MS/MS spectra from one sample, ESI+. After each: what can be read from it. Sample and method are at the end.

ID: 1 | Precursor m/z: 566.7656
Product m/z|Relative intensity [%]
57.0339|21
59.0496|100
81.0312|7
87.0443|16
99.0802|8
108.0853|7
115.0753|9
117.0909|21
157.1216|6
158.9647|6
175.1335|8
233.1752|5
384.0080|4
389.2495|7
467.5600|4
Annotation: Low-mass fragments fit 117.0909 C6H13O2+, 59.0496 C3H7O+, 57.0339 C3H5O+. RT 9.7 min.

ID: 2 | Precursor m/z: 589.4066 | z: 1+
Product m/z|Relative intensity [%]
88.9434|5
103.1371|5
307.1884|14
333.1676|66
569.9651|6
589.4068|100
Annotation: Candidate ion formulas, none certain: C33H58NaO7+, score 0.21. RT 9.2 min.

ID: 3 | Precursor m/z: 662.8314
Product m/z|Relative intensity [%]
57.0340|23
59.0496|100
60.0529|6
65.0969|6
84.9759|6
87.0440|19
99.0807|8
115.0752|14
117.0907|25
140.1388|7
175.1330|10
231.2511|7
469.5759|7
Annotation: Low-mass fragments fit 117.0907 C6H13O2+, 59.0496 C3H7O+, 57.0340 C3H5O+. RT 11.3 min.

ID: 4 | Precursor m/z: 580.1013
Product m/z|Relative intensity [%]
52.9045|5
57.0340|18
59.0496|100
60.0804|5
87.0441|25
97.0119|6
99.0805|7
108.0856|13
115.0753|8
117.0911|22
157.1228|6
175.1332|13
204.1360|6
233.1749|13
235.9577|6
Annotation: Low-mass fragments fit 117.0911 C6H13O2+, 87.0441 C4H7O2+, 59.0496 C3H7O+. RT 9.9 min.

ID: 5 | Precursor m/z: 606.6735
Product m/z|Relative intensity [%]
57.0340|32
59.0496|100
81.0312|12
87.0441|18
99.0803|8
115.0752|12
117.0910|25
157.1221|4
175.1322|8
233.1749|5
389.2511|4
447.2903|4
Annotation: Low-mass fragments fit 117.0910 C6H13O2+, 59.0496 C3H7O+, 57.0340 C3H5O+. RT 10.2 min.

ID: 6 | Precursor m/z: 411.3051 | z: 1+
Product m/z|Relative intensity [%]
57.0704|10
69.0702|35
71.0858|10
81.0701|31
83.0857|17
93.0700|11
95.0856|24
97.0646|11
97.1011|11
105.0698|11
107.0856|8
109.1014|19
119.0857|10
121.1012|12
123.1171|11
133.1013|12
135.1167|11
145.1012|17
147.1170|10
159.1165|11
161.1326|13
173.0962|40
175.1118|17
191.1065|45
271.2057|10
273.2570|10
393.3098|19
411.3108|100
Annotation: Low-mass fragments fit 95.0856 C7H11+, 81.0701 C6H9+, 69.0702 C5H9+. RT 8.3 min.

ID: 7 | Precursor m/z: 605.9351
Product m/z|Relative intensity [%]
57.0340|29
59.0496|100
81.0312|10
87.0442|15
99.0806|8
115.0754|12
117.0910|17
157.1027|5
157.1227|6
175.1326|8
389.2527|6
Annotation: Low-mass fragments fit 117.0910 C6H13O2+, 59.0496 C3H7O+, 57.0340 C3H5O+. RT 10.3 min.

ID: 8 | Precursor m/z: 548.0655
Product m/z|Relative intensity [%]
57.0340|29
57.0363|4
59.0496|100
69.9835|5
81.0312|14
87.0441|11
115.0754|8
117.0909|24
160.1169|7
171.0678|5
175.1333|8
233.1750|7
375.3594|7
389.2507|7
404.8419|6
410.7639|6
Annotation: Low-mass fragments fit 117.0909 C6H13O2+, 59.0496 C3H7O+, 57.0340 C3H5O+. RT 9.5 min.

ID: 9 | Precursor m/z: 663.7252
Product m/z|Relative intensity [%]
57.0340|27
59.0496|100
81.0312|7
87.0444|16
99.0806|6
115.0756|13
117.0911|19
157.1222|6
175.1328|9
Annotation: Low-mass fragments fit 117.0911 C6H13O2+, 59.0496 C3H7O+, 57.0340 C3H5O+. RT 11.2 min.

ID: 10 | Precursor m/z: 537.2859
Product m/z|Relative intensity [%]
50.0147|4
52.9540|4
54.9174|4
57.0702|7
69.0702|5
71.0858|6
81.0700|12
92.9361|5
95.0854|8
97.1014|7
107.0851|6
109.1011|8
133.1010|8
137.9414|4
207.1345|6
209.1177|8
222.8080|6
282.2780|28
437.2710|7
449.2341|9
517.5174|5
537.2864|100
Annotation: Tentative composition C33H37N4O3+. A better scan would help confirm this. RT 8.4 min.

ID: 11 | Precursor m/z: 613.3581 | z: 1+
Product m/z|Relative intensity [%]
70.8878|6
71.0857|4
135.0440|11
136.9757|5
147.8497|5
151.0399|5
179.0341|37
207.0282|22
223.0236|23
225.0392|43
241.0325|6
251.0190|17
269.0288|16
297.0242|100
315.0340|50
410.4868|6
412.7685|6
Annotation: Candidate ion formulas, none certain: C32H53O11+, score 0.85. The first would be C32H52O11 as [M+H]+. Under C32H53O11+: fragments: 315.0340 C12H11O10+, 297.0242 C12H9O9+, 225.0392 C10H9O6+, 179.0341 C9H7O4+. RT 9.1 min.

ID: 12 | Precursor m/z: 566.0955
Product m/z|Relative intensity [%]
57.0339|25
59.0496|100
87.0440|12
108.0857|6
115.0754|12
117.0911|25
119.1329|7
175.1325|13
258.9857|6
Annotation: Low-mass fragments fit 117.0911 C6H13O2+, 59.0496 C3H7O+, 57.0339 C3H5O+. Candidate ion formulas, none certain: C18H25NNaO18+, score 0.18. RT 9.7 min.

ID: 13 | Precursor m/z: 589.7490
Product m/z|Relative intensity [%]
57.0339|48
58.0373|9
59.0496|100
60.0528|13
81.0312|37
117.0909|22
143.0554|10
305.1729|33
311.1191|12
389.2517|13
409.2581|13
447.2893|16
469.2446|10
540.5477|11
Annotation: Low-mass fragments fit 117.0909 C6H13O2+, 59.0496 C3H7O+, 57.0339 C3H5O+. RT 9.9 min.

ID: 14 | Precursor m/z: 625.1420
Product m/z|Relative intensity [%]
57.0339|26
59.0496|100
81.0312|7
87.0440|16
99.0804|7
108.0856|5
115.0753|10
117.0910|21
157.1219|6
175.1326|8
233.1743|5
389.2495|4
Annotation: Low-mass fragments fit 117.0910 C6H13O2+, 59.0496 C3H7O+, 57.0339 C3H5O+. RT 10.5 min.

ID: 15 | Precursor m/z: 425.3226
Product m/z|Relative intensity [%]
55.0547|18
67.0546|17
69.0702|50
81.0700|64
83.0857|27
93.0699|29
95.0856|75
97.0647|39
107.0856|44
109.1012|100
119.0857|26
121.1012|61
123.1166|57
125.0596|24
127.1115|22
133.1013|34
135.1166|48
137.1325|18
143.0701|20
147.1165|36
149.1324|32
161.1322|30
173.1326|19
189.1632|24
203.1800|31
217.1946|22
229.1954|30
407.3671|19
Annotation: Low-mass fragments fit 109.1012 C8H13+, 95.0856 C7H11+, 81.0700 C6H9+. RT 8.5 min.

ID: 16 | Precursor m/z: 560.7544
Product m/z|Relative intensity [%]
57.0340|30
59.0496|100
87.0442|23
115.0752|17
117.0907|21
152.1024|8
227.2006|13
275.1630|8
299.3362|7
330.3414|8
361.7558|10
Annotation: Low-mass fragments fit 87.0442 C4H7O2+, 59.0496 C3H7O+, 57.0340 C3H5O+. RT 9.8 min.

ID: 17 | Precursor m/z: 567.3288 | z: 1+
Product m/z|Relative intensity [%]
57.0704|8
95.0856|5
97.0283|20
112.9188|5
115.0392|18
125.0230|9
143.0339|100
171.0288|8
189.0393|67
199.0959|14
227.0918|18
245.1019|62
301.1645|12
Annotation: Low-mass fragments fit 143.0339 C6H7O4+, 115.0392 C5H7O3+, 97.0283 C5H5O2+. Candidate ion formulas, none certain: C27H52O10P+, score 0.49; C32H48NaO7+, score 0.37. RT 8.2 min.

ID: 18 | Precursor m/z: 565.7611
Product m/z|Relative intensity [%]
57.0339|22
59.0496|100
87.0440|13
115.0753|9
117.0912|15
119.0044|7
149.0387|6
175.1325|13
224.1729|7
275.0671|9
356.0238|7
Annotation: Low-mass fragments fit 117.0912 C6H13O2+, 59.0496 C3H7O+, 57.0339 C3H5O+. RT 9.7 min.

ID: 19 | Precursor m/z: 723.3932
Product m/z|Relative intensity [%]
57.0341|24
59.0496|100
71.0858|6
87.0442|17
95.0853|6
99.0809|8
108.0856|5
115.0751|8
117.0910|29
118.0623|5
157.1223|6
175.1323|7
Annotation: Low-mass fragments fit 117.0910 C6H13O2+, 59.0496 C3H7O+, 57.0341 C3H5O+. Candidate ion formulas, none certain: C31H64O16P+, score 0.23; C36H60NaO13+, score 0.20; C38H59O13+, score 0.15. RT 8.9 min.

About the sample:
Source given for the study: environmental samples
Instrument: Q Exactive
Method: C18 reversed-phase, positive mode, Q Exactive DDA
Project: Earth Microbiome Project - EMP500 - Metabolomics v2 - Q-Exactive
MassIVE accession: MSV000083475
